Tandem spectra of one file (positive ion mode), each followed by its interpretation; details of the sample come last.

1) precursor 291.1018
100.023	310	C4H6NS+
102.092	47	C5H12NO+
105.001	117	C3H5O2S+
113.108	29
139.039	44	C7H7O3+
141.103	52	C7H13N2O+
143.057	31
145.050	42	C6H9O4+
146.028	999	C5H8NO2S+
147.030	47
179.070	35
199.061	29
202.108	54	C9H16NO4+
233.070	58
Result: Likely formula C11H18N2O5S ([M+H]+, ion C11H19N2O5S+). Class: Carboxylic acids and derivatives. RT 2.6 min.
Ranked candidates for C11H18N2O5S [M+H]+: 17% CC(C)C(NC(=O)C1(C)NC(C(=O)O)CS1)C(=O)O (in silico) | 3% CC(C)C(NC(=O)C1CSCC(C(=O)O)N1)C(=O)O (in silico) | 80% not listed

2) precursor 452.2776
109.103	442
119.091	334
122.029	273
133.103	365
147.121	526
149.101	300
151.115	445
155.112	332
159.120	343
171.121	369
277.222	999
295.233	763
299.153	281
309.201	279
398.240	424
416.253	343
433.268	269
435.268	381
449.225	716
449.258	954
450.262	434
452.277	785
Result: Composition C26H39NNaO4+; not identified further. This ion alone may not settle the call. RT 4.1 min.

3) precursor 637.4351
213.165	23
245.155	42	C16H21O2+
319.245	21
337.255	48	C24H33O+
355.265	999	C24H35O2+
356.269	281
357.271	43
373.276	234	C24H37O3+
374.280	70
Result: Tentative composition C36H61O9+. RT 5.2 min.

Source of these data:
Source: Homo sapiens
MS platform: maXis
Preparation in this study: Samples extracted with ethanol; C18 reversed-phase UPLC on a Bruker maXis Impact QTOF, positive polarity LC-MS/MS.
Sample metadata: material: feces; method: C18 RP-UPLC maXis Impact positive mode; clinical group: healthy late preterm infant
Keywords: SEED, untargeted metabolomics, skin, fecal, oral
